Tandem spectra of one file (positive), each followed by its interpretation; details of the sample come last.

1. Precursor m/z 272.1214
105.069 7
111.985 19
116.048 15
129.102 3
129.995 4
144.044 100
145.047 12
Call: Candidate ion formulas, none certain: C11H18N3O5+ (score 0.13, explains 80%). Eluted at 6.9 min.

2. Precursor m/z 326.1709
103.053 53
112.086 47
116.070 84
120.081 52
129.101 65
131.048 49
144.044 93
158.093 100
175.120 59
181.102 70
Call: Small ions: 116.070 C5H10NO2+. Eluted at 6.9 min.

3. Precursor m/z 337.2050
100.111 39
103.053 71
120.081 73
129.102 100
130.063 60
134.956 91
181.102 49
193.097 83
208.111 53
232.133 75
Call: Small ions: 100.111 C6H14N+. Eluted at 7.0 min.

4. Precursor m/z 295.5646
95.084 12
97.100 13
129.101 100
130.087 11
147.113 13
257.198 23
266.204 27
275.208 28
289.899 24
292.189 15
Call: Not annotated. Eluted at 7.0 min.

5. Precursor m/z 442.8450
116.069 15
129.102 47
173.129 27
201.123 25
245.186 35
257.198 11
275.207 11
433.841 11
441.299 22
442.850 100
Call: Small ions: 116.069 C5H10NO2+. Eluted at 7.0 min.

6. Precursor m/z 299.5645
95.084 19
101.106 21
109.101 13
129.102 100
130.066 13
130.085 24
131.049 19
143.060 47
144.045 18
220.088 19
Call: No confident match or formula. Eluted at 7.0 min.

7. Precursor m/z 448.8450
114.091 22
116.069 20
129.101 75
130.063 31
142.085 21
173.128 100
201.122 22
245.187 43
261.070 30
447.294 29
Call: Small ions: 116.069 C5H10NO2+. Eluted at 7.0 min.

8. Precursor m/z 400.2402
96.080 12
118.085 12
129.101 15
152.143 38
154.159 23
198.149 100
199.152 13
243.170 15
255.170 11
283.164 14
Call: Small ions: 154.159 C10H20N+, 118.085 C5H12NO2+. Candidate ion formulas, none certain: C19H34N3O6+ (score 0.60, explains 95%). The first would be C19H33N3O6 as [M+H]+. Eluted at 7.1 min.

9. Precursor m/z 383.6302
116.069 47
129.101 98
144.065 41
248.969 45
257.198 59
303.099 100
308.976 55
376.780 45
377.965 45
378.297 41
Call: Small ions: 116.069 C5H10NO2+. Eluted at 7.1 min.

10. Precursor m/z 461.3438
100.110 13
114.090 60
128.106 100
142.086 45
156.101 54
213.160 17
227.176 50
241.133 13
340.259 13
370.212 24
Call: Tentative composition C26H45N4O3+. This scan alone may not settle the call. Confidence 0.62. Eluted at 7.1 min.

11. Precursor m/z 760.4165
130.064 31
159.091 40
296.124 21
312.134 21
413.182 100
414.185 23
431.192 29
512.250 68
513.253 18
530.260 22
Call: Main product ions: 530.260 C26H36N5O7+, 159.091 C10H11N2+, 130.064 C9H8N+. C37H58N7O10+; most likely C37H57N7O10 as [M+H]+. No structure assigned. Confidence 0.82. Eluted at 7.1 min.

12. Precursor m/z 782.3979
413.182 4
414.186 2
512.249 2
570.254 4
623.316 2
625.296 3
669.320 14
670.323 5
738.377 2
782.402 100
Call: Tentative composition C37H57N7NaO10+. Confidence 0.52. Eluted at 7.1 min.

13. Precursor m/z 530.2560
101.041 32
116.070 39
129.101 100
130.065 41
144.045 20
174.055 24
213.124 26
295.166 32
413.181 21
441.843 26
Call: Small ions: 116.070 C5H10NO2+. Eluted at 7.1 min.

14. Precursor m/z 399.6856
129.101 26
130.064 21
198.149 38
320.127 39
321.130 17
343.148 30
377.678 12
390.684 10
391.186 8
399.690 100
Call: Unknown. Eluted at 7.1 min.

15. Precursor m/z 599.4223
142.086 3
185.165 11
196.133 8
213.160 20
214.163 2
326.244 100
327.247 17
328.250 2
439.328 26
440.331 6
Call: Fragments: 213.160 C11H21N2O2+, 196.133 C11H18NO2+, 185.165 C10H21N2O+. Tentatively Rhabdopeptide I, CNC(C(=O)NC(C(=O)N(C)C(C(=O)N(C)C(C(=O)NCCc1c[nH]c2ccccc12)C(C)C)C(C)C)C(C)C)C(C)C or a related isomer (C33H54N6O4, [M+H]+). Likely class: Carboxylic acids and derivatives. Confidence 0.53. Eluted at 7.2 min.
Possible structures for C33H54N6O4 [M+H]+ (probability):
0.53 Rhabdopeptide I, CNC(C(=O)NC(C(=O)N(C)C(C(=O)N(C)C(C(=O)NCCc1c[nH]c2ccccc12)C(C)C)C(C)C)C(C)C)C(C)C
0.03 CC(C)C(N)C(=O)N(C)C(C(=O)N(C)C(C(=O)N(C)C(C(=O)NCCc1c[nH]c2ccccc12)C(C)C)C(C)C)C(C)C (in silico)
0.44 none of these

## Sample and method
Sample origin: Photorhabdus or Xenorhabdus
Instrument: impact
Preparation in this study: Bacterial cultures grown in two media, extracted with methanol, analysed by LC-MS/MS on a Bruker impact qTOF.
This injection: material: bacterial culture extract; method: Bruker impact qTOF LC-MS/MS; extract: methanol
Project: PhotoXeno Thai screen
Repository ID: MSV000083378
